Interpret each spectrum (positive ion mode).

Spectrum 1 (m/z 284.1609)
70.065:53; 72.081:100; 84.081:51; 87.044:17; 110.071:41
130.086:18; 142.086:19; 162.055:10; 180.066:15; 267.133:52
By mass alone: 142.086 C7H12NO2+, 130.086 C6H12NO2+, 110.071 C5H8N3+, 87.044 C4H7O2+, 84.081 C5H10N+, 72.081 C4H10N+, 70.065 C4H8N+. tR 0.4 min.

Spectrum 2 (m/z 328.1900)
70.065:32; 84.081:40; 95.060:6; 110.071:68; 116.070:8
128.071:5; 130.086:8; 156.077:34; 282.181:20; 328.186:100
By mass alone: 130.086 C6H12NO2+, 128.071 C6H10NO2+, 116.070 C5H10NO2+, 110.071 C5H8N3+, 95.060 C5H7N2+, 84.081 C5H10N+, 70.065 C4H8N+. tR 0.4 min.

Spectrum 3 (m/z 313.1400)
70.065:47 <C4H8N+>; 84.081:100 <C5H10N+>; 101.060:22 <C5H9O2+>; 110.072:21; 116.071:24 <C5H10NO2+>
126.055:13 <C6H8NO2+>; 130.086:23 <C6H12NO2+>; 133.032:35; 295.128:45 <C14H19N2O5+ loss of H2O>; 313.139:52 <precursor>
Tentative composition C14H21N2O6+. tR 0.4 min.
Chance of each structure for C14H20N2O6 [M+H]+: O=C(O)CCC(=O)N1CCCC1C(=O)N1CCCC1C(=O)O (in silico), p=0.12; other, p=0.88

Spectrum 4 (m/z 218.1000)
72.081:100 <C4H10N+>; 73.084:7; 84.044:9 <C4H6NO+>; 84.081:8 <C5H10N+>; 118.086:7 <C5H12NO2+>
126.055:16 <C6H8NO2+ loss of C3H8O3>; 138.055:30 <C7H8NO2+ loss of C2H8O3>; 144.065:11 <C6H10NO3+ loss of C3H6O2>; 158.117:16; 174.103:16
Ion C9H16NO5+, likely [M+H]+ of C9H15NO5; structure open. tR 0.5 min.

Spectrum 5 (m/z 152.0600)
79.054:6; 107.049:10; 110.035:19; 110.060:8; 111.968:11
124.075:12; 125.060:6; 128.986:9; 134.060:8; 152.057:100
By mass alone: 107.049 C7H7O+, 79.054 C6H7+. tR 0.5 min.

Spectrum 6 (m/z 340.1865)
70.066:15 <C4H8N+>; 84.081:43 <C5H10N+>; 110.071:9 <C5H8N3+>; 122.071:5 <C6H8N3+>; 130.086:6 <C6H12NO2+>
156.077:6 <C6H10N3O2+>; 194.104:8; 277.154:23 <C15H21N2O3+ loss of CH5NO2>; 295.166:23 <C15H23N2O4+ loss of CH3NO>; 340.186:100 <precursor>
Tentative composition C16H26N3O5+. tR 0.5 min.

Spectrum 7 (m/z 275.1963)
70.065:32 <C4H8N+>; 84.081:100 <C5H10N+>; 86.097:15 <C5H12N+>; 112.076:51 <C6H10NO+>; 130.086:73 <C6H12NO2+>
138.055:26 <C7H8NO2+>; 140.071:22 <C7H10NO2+>; 158.118:12 <C8H16NO2+>; 215.176:50 <C11H23N2O2+ loss of C2H4O2>; 275.196:54 <precursor>
Ion C13H27N2O4+, likely [M+H]+ of C13H26N2O4; structure open. Likely class: Carboxylic acids and derivatives. tR 0.5 min.

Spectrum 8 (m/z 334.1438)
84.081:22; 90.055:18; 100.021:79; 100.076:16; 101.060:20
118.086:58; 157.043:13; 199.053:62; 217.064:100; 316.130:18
Formula candidates: C13H24N3O5S+ (score 0.24, explains 95%). By mass alone: 118.086 C5H12NO2+, 101.060 C5H9O2+, 100.076 C5H10NO+, 90.055 C3H8NO2+, 84.081 C5H10N+. tR 0.5 min.

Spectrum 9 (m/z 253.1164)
55.055:19 <C4H7+>; 84.081:14 <C5H10N+>; 101.060:21 <C5H9O2+>; 118.065:12 <C8H8N+>; 153.102:27 <C8H13N2O+>
161.071:14 <C9H9N2O+ loss of CH9NaO3>; 165.100:27 <C7H14N2NaO+ loss of C3H4O3>; 166.085:12 <C7H13NNaO2+ loss of C3H5NO2>; 207.077:13; 253.117:100 <precursor>
Tentatively N,N'-Diacetyl-lysine, CC(=O)NCCCCC(NC(C)=O)C(=O)O (C10H18N2O4, [M+Na]+). tR 0.5 min.
Chance of each structure for C10H18N2O4 [M+Na]+: N,N'-Diacetyl-lysine, CC(=O)NCCCCC(NC(C)=O)C(=O)O, p=0.58; other, p=0.42

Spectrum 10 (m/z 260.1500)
84.081:100 <C5H10N+>; 86.096:89 <C5H12N+>; 96.044:69 <C5H6NO+>; 129.102:34; 130.086:55 <C6H12NO2+>
144.102:33 <C7H14NO2+>; 147.113:35; 168.065:39; 214.143:58 <C11H20NO3+ loss of CH2O2>; 260.152:48 <precursor>
Tentative composition C12H22NO5+. This scan alone may not settle the call. tR 0.5 min.

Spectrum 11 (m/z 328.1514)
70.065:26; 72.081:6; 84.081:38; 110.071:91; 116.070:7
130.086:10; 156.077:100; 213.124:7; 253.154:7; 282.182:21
Formula candidates: C15H18N7O2+ (score 0.09, explains 70%). By mass alone: 156.077 C6H10N3O2+, 130.086 C6H12NO2+, 116.070 C5H10NO2+, 110.071 C5H8N3+, 84.081 C5H10N+, 72.081 C4H10N+, 70.065 C4H8N+. tR 0.5 min.

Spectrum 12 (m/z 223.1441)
55.055:24 <C4H7+>; 83.049:9 <C5H7O+>; 84.081:14 <C5H10N+>; 101.060:36 <C5H9O2+>; 123.092:48 <C7H11N2+>
136.061:10; 138.055:4 <C7H8NO2+ loss of C5H11N>; 178.086:11 <C10H12NO2+ loss of C2H7N>; 205.098:16; 223.144:100 <precursor>
Tentative composition C12H19N2O2+. tR 0.5 min.

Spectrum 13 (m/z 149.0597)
79.054:44 <C6H7+ loss of C3H2O2>; 89.940:26; 93.070:18 <C7H9+ loss of C2O2>; 103.054:100 <C8H7+ loss of CH2O2>; 107.049:52 <C7H7O+ loss of C2H2O>
107.950:31; 121.065:20 <C8H9O+ loss of CO>; 125.961:39; 130.966:37; 149.060:29 <precursor>
Ion C9H9O2+, likely [M+H]+ of C9H8O2; structure open. tR 0.5 min.

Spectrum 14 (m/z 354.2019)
70.065:12 <C4H8N+>; 84.081:16 <C5H10N+>; 110.071:4 <C5H8N3+>; 116.071:4 <C5H10NO2+>; 130.087:11 <C6H12NO2+>
191.117:3 <C11H15N2O+>; 225.124:4 <C11H17N2O3+>; 291.170:52 <C16H23N2O3+ loss of CH5NO2>; 309.182:4 <C16H25N2O4+ loss of CH3NO>; 354.203:100 <precursor>
Tentative composition C17H28N3O5+. This ion alone may not settle the call. tR 0.5 min.

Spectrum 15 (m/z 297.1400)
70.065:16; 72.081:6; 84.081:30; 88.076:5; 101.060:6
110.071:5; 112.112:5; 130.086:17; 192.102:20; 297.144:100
By mass alone: 130.086 C6H12NO2+, 112.112 C7H14N+, 110.071 C5H8N3+, 101.060 C5H9O2+, 88.076 C4H10NO+, 84.081 C5H10N+, 72.081 C4H10N+, 70.065 C4H8N+. tR 0.5 min.

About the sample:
Sample origin: Mus musculus
MS platform: Q Exactive
Strain: C57BL/6N
Extract: methanol-water (1:1)
Latitude and longitude as deposited: 42.06 N, 87.67 W
Method: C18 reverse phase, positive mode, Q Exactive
Sleep: ad libitum
Treatment: MV
Time: post stress
Material: stool
Dataset: ONR Primary - Stool
